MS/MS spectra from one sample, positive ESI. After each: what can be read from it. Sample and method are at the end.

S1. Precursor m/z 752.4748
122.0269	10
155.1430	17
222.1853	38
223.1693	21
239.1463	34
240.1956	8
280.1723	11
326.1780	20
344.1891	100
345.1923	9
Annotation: By mass alone: 155.1430 C10H19O+. Formula candidates: C41H70NO9S+ 0.09. Retention 5.0 min.

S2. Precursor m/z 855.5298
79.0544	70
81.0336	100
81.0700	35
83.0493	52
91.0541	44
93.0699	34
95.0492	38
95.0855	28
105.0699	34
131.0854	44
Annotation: By mass alone: 131.0854 C10H11+, 105.0699 C8H9+, 95.0855 C7H11+, 95.0492 C6H7O+, 93.0699 C7H9+, 91.0541 C7H7+, 83.0493 C5H7O+, 81.0700 C6H9+, 81.0336 C5H5O+, 79.0544 C6H7+. Retention 5.0 min.

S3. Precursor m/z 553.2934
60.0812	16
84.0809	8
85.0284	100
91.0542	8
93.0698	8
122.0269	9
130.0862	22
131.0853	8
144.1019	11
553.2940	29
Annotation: By mass alone: 144.1019 C7H14NO2+, 131.0853 C10H11+, 130.0862 C6H12NO2+, 93.0698 C7H9+, 91.0542 C7H7+, 85.0284 C4H5O2+, 84.0809 C5H10N+, 60.0812 C3H10N+. Formula candidates: C28H45N2O7S+ 0.43. Retention 5.0 min.

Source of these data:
Organism or sample type: Homo sapiens
Mass spectrometer: Q Exactive
Study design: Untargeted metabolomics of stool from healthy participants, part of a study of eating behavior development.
Clinical group: healthy
Extract: ethanol-water (9:1)
Material: stool
Method: C18 RP-UHPLC, Q Exactive, positive mode
Data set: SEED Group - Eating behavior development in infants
Tags: Metabolomics
